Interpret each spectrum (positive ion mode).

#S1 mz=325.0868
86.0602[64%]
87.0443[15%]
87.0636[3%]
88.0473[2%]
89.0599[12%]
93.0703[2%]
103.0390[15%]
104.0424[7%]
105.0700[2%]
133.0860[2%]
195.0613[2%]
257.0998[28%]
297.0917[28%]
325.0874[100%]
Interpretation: Losses from the precursor: CO to 297.0917. By mass alone: 103.0390 C4H7O3+, 89.0599 C4H9O2+, 87.0443 C4H7O2+, 86.0602 C4H8NO+. Often a marker: 89.0599 (polyethylene glycol unit); isomers are possible. Observed at 2.2 min.

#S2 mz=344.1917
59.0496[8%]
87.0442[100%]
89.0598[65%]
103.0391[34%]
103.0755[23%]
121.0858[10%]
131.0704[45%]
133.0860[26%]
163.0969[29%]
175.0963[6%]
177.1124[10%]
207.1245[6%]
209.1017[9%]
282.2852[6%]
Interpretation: Likely formula C13H26O9 ([M+NH4]+, ion C13H30NO9+). Observed at 2.2 min.
Fragment ions: 59.0496 C3H7O+; 87.0442 C4H7O2+; 89.0598 C4H9O2+; 103.0391 C4H7O3+; 103.0755 C5H11O2+; 121.0858 C5H13O3+; 131.0704 C6H11O3+; 163.0969 C7H15O4+ loss of C6H15NO5; 175.0963 C8H15O4+ loss of C5H15NO5; 209.1017 C8H17O6+ loss of C5H13NO3

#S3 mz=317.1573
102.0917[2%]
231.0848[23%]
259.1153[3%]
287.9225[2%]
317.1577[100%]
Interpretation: Best ion formula, uncertain: C13H26NaO7+. Another ion of the same compound would help confirm this. Observed at 2.2 min.
Fragment ions: 231.0848 C8H16NaO6+ loss of C5H10O; 259.1153 C10H20NaO6+ loss of C3H6O; 317.1577 C13H26NaO7+ (precursor)

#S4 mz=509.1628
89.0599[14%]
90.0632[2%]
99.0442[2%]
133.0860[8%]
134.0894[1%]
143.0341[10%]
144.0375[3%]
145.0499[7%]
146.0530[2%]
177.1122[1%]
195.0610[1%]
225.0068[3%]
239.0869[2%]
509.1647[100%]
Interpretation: By mass alone: 145.0499 C6H9O4+, 143.0341 C6H7O4+, 99.0442 C5H7O2+, 89.0599 C4H9O2+. Often a marker: 89.0599 (polyethylene glycol unit); isomers are possible. Observed at 2.2 min.

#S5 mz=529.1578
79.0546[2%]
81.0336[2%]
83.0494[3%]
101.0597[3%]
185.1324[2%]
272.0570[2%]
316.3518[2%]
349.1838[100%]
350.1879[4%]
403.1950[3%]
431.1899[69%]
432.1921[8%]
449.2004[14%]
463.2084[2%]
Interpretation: Best ion formula, uncertain: C18H34NaO14S+. Another ion of the same compound would help confirm this. Observed at 2.2 min.
Fragment ions: 349.1838 C14H30NaO8+ loss of C4H4O6S; 431.1899 C18H32NaO10+ loss of H2O4S; 449.2004 C18H34NaO11+ loss of SO3

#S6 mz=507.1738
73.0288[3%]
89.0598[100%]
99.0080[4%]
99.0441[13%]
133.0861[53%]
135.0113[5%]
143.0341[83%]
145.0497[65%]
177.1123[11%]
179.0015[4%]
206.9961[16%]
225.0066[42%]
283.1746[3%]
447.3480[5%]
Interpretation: Likely formula C18H34O14S ([M+H]+, ion C18H35O14S+). Observed at 2.2 min.
Chance of each structure for C18H34O14S [M+H]+: O=C(O)CC(C(=O)OCCOCCOCCOCCOCCOCCOCCO)S(=O)(=O)O (in silico), p=0.09; O=C(CC(C(=O)O)S(=O)(=O)O)OCCOCCOCCOCCOCCOCCOCCO (in silico), p=0.05; none of these, p=0.86
Fragment ions: 89.0598 C4H9O2+; 99.0441 C5H7O2+; 135.0113 C4H7O3S+; 143.0341 C6H7O4+; 145.0497 C6H9O4+; 206.9961 C6H7O6S+; 225.0066 C6H9O7S+

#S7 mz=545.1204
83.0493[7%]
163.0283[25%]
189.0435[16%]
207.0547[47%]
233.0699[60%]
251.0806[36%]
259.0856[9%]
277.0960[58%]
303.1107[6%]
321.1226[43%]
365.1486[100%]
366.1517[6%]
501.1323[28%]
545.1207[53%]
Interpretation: Losses from the precursor: CO2 to 501.1323. By mass alone: 83.0493 C5H7O+. Observed at 2.2 min.

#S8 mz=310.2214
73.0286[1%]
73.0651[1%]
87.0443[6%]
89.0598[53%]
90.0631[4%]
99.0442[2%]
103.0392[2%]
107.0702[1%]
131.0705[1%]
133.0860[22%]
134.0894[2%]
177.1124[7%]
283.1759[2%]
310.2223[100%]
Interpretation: By mass alone: 89.0598 C4H9O2+, 87.0443 C4H7O2+. Often a marker: 89.0598 (polyethylene glycol unit); isomers are possible. Formula candidates: C14H32NO6+, score 0.35. Observed at 2.3 min.

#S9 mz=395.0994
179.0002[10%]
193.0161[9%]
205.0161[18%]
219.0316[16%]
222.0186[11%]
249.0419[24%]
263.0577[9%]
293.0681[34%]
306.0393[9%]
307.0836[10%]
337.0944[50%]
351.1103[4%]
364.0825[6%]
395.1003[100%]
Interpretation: Losses from the precursor: C5H8O4 to 263.0577, C6H10O4 to 249.0419. Formula candidates: C13H26NaO8P2+, score 0.09. Observed at 2.3 min.

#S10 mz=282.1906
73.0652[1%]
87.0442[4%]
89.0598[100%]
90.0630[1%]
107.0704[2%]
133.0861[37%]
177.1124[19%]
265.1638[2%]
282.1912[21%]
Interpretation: Likely 18-Crown-6, C1COCCOCCOCCOCCOCCO1 (C12H24O6, [M+NH4]+). Likely class: Organooxygen compounds. Observed at 2.3 min.
Chance of each structure for C12H24O6 [M+NH4]+: 18-Crown-6, C1COCCOCCOCCOCCOCCO1, p=0.79; none of these, p=0.21
Fragment ions: 89.0598 C4H9O2+ loss of C8H19NO4; 282.1912 C12H28NO6+ (precursor)

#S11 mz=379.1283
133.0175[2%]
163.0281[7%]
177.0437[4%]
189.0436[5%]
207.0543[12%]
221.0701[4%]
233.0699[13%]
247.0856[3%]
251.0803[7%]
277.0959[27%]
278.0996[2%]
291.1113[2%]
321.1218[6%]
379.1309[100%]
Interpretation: Reads as metal adduct ion. Observed at 2.3 min.

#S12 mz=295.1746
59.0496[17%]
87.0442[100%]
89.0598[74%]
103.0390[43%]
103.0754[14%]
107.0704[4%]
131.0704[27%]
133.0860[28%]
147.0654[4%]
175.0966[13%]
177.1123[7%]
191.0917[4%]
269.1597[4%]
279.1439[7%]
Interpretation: Likely formula C13H26O7 ([M+H]+, ion C13H27O7+). Observed at 2.3 min.
Chance of each structure for C13H26O7 [M+H]+: COCCOCCOCCOCCOCCC(=O)OC, p=0.18; none of these, p=0.82
Fragment ions: 59.0496 C3H7O+; 87.0442 C4H7O2+; 89.0598 C4H9O2+; 103.0390 C4H7O3+ loss of C9H20O4; 103.0754 C5H11O2+ loss of C8H16O5; 107.0704 C4H11O3+ loss of C9H16O4; 131.0704 C6H11O3+ loss of C7H16O4; 147.0654 C6H11O4+ loss of C7H16O3; 175.0966 C8H15O4+ loss of C5H12O3; 279.1439 C12H23O7+ loss of CH4

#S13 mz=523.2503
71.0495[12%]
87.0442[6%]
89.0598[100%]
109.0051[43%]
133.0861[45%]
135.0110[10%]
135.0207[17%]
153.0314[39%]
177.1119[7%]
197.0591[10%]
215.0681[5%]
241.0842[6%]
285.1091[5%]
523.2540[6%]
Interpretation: Likely formula C20H43O13P ([M+H]+, ion C20H44O13P+). Observed at 2.3 min.
Chance of each structure for C20H43O13P [M+H]+: O=P(O)(O)CCOCCOCCOCCOCCOCCOCCOCCOCCOCCO (in silico), p=0.22; none of these, p=0.78
Fragment ions: 71.0495 C4H7O+; 87.0442 C4H7O2+; 89.0598 C4H9O2+; 109.0051 C2H6O3P+; 135.0207 C4H8O3P+; 153.0314 C4H10O4P+; 197.0591 C13H9O2+; 215.0681 C6H16O6P+; 241.0842 C8H18O6P+; 285.1091 C10H22O7P+; 523.2540 C20H44O13P+ (precursor)

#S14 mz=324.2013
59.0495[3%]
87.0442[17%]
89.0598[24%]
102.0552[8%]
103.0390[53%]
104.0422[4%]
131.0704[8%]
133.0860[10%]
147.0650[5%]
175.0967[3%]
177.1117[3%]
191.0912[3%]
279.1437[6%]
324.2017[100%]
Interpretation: Losses from the precursor: C2H7N to 279.1437. Formula candidates: C14H30NO7+, score 0.81. Assuming C14H30NO7+: fragments: 279.1437 C12H23O7+, 191.0912 C8H15O5+, 175.0967 C8H15O4+, 147.0650 C6H11O4+, 131.0704 C6H11O3+, 103.0390 C4H7O3+, 89.0598 C4H9O2+, 87.0442 C4H7O2+, 59.0495 C3H7O+. Observed at 2.3 min.

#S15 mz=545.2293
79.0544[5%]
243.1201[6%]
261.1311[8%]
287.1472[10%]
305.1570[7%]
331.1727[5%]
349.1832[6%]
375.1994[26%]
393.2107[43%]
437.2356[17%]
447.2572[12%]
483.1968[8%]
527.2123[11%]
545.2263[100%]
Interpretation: By mass alone: 79.0544 C6H7+. Observed at 2.3 min.

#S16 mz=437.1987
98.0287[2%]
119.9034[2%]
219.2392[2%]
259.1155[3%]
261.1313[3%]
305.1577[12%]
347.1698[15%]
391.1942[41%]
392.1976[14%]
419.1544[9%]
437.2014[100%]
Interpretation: Losses from the precursor: CH2O2 to 391.1942, C5H8O4 to 305.1577. Observed at 2.3 min.

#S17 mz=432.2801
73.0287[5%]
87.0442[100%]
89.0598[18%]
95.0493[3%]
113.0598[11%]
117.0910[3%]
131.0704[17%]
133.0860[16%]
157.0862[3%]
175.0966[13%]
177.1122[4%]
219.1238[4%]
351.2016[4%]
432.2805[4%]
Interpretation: Likely Nonaethylene glycol, OCCOCCOCCOCCOCCOCCOCCOCCOCCO (C18H38O10, [M+NH4]+). Likely class: Organooxygen compounds. Observed at 2.3 min.
Chance of each structure for C18H38O10 [M+NH4]+: Nonaethylene glycol, OCCOCCOCCOCCOCCOCCOCCOCCOCCO, p=0.79; none of these, p=0.21
Fragment ions: 73.0287 C3H5O2+; 87.0442 C4H7O2+; 89.0598 C4H9O2+; 113.0598 C6H9O2+; 131.0704 C6H11O3+; 175.0966 C8H15O4+; 219.1238 C10H19O5+; 351.2016 C16H31O8+ loss of C2H11NO2; 432.2805 C18H42NO10+ (precursor)

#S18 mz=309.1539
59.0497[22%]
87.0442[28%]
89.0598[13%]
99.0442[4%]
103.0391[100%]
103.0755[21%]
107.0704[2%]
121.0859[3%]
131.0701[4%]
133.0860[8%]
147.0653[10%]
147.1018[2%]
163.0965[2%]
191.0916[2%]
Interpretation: Best ion formula, uncertain: C13H25O8+. Observed at 2.3 min.
Fragment ions: 59.0497 C3H7O+; 87.0442 C4H7O2+; 89.0598 C4H9O2+; 99.0442 C5H7O2+; 103.0391 C4H7O3+; 103.0755 C5H11O2+; 131.0701 C6H11O3+ loss of C7H14O5; 147.0653 C6H11O4+ loss of C7H14O4

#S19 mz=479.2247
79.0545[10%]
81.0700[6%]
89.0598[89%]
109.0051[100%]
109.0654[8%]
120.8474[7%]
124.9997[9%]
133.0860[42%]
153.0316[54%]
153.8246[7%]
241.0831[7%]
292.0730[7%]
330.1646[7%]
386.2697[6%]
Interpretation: Likely formula C18H39O12P ([M+H]+, ion C18H40O12P+). Observed at 2.4 min.
Chance of each structure for C18H39O12P [M+H]+: O=P(O)(O)CCOCCOCCOCCOCCOCCOCCOCCOCCO (in silico), p=0.16; tris[2-[2-(2-hydroxyethoxy)ethoxy]ethyl] phosphite, OCCOCCOCCOP(OCCOCCOCCO)OCCOCCOCCO, p=0.10; none of these, p=0.74
Fragment ions: 79.0545 C6H7+; 81.0700 C6H9+; 89.0598 C4H9O2+; 109.0051 C2H6O3P+; 109.0654 C7H9O+; 124.9997 C2H6O4P+; 153.0316 C4H10O4P+; 241.0831 C8H18O6P+

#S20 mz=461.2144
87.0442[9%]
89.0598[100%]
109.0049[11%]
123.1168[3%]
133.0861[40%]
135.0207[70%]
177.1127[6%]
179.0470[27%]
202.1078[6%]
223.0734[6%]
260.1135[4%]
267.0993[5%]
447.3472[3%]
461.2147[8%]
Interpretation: Best ion formula, uncertain: C18H38O11P+. Another ion of the same compound would help confirm this. Observed at 2.4 min.
Fragment ions: 87.0442 C4H7O2+; 89.0598 C4H9O2+; 109.0049 C2H6O3P+; 135.0207 C4H8O3P+; 179.0470 C6H12O4P+; 223.0734 C8H16O5P+; 267.0993 C10H20O6P+ loss of C8H18O5; 461.2147 C18H38O11P+ (precursor)

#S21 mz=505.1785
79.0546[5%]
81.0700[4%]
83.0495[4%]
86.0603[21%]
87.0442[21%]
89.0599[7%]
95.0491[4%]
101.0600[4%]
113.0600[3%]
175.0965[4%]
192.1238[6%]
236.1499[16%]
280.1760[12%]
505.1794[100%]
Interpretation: By mass alone: 113.0600 C6H9O2+, 101.0600 C5H9O2+, 95.0491 C6H7O+, 89.0599 C4H9O2+, 87.0442 C4H7O2+, 86.0603 C4H8NO+, 83.0495 C5H7O+, 81.0700 C6H9+, 79.0546 C6H7+. Often a marker: 89.0599 (polyethylene glycol unit); isomers are possible. Formula candidates: C19H29N4O12+, score 0.09. Observed at 2.4 min.

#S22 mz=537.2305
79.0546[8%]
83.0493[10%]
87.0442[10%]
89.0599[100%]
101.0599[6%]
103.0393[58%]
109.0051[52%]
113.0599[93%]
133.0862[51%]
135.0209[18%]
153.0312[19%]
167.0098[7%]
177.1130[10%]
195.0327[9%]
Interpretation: By mass alone: 113.0599 C6H9O2+, 103.0393 C4H7O3+, 101.0599 C5H9O2+, 89.0599 C4H9O2+, 87.0442 C4H7O2+, 83.0493 C5H7O+, 79.0546 C6H7+. Often a marker: 89.0599 (polyethylene glycol unit); isomers are possible. Observed at 2.4 min.

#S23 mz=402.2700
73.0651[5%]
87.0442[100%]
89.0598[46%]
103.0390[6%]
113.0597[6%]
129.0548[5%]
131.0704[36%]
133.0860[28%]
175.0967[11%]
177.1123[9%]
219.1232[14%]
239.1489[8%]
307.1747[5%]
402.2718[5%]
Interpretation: Likely formula C17H36O9 ([M+NH4]+, ion C17H40NO9+). Likely class: Organooxygen compounds. Observed at 2.4 min.
Chance of each structure for C17H36O9 [M+NH4]+: COCCOCCOCCOCCOCCOCCOCCOCCO, p=0.28; none of these, p=0.72
Fragment ions: 73.0651 C4H9O+; 87.0442 C4H7O2+; 89.0598 C4H9O2+; 103.0390 C4H7O3+; 113.0597 C6H9O2+; 129.0548 C6H9O3+; 131.0704 C6H11O3+; 175.0967 C8H15O4+; 219.1232 C10H19O5+ loss of C7H21NO4; 239.1489 C10H23O6+ loss of C7H17NO3; 307.1747 C14H27O7+ loss of C3H13NO2; 402.2718 C17H40NO9+ (precursor)

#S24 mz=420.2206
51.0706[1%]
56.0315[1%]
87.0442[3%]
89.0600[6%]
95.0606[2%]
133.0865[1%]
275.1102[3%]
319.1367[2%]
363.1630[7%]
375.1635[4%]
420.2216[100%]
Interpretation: Likely formula C17H35NO9 ([M+Na]+, ion C17H35NNaO9+). Another ion of the same compound would help confirm this. Observed at 2.4 min.
Fragment ions: 87.0442 C4H7O2+; 89.0600 C4H9O2+; 275.1102 C10H20NaO7+ loss of C7H15NO2; 319.1367 C12H24NaO8+ loss of C5H11NO; 363.1630 C14H28NaO9+ loss of C3H7N; 375.1635 C15H28NaO9+ loss of C2H7N; 420.2216 C17H35NNaO9+ (precursor)

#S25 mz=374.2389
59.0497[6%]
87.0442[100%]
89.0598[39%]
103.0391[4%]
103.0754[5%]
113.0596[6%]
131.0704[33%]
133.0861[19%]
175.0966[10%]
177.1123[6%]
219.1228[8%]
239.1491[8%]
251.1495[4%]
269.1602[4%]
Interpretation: Best ion formula, uncertain: C15H36NO9+. Observed at 2.4 min.
Chance of each structure for C15H32O9 [M+NH4]+: COC(O)COCCOCCOCCOCCOCCOCCO, p=0.41; none of these, p=0.59
Fragment ions: 59.0497 C3H7O+; 87.0442 C4H7O2+; 89.0598 C4H9O2+; 103.0391 C4H7O3+; 103.0754 C5H11O2+; 113.0596 C6H9O2+; 131.0704 C6H11O3+; 175.0966 C8H15O4+ loss of C7H21NO5; 239.1491 C10H23O6+ loss of C5H13NO3

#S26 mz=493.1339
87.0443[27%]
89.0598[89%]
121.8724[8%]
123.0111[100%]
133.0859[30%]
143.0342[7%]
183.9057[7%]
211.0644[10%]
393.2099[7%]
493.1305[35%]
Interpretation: By mass alone: 143.0342 C6H7O4+, 89.0598 C4H9O2+, 87.0443 C4H7O2+. Often a marker: 89.0598 (polyethylene glycol unit); isomers are possible. Observed at 2.4 min.

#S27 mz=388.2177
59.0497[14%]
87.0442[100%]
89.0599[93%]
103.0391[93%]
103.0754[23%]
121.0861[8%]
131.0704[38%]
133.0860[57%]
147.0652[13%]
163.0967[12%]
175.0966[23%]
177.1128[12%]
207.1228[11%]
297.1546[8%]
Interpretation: Best ion formula, uncertain: C15H34NO10+. Observed at 2.4 min.
Chance of each structure for C15H30O10 [M+NH4]+: O=C(O)OCCOCCOCCOCCOCCOCCOCCO, p=0.11; none of these, p=0.89
Fragment ions: 59.0497 C3H7O+; 87.0442 C4H7O2+; 89.0599 C4H9O2+; 103.0391 C4H7O3+; 103.0754 C5H11O2+; 121.0861 C5H13O3+; 131.0704 C6H11O3+; 147.0652 C6H11O4+; 163.0967 C7H15O4+; 175.0966 C8H15O4+; 207.1228 C9H19O5+ loss of C6H15NO5; 297.1546 C12H25O8+ loss of C3H9NO2

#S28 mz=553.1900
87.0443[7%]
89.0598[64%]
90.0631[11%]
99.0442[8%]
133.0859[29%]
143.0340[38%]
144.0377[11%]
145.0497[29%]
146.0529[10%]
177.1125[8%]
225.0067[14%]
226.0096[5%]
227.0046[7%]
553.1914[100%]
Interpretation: By mass alone: 145.0497 C6H9O4+, 143.0340 C6H7O4+, 99.0442 C5H7O2+, 89.0598 C4H9O2+, 87.0443 C4H7O2+. Often a marker: 89.0598 (polyethylene glycol unit); isomers are possible. Observed at 2.4 min.

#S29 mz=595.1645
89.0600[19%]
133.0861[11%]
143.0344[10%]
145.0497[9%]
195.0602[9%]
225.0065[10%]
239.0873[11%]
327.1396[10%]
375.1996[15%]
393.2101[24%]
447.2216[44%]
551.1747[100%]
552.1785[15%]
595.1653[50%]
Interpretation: Losses from the precursor: CO2 to 551.1747. By mass alone: 145.0497 C6H9O4+, 143.0344 C6H7O4+, 89.0600 C4H9O2+. Often a marker: 89.0600 (polyethylene glycol unit); isomers are possible. Observed at 2.4 min.

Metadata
MS platform: Q Exactive
Run type: blank
Method: C18 RP-UHPLC Q Exactive positive
Study: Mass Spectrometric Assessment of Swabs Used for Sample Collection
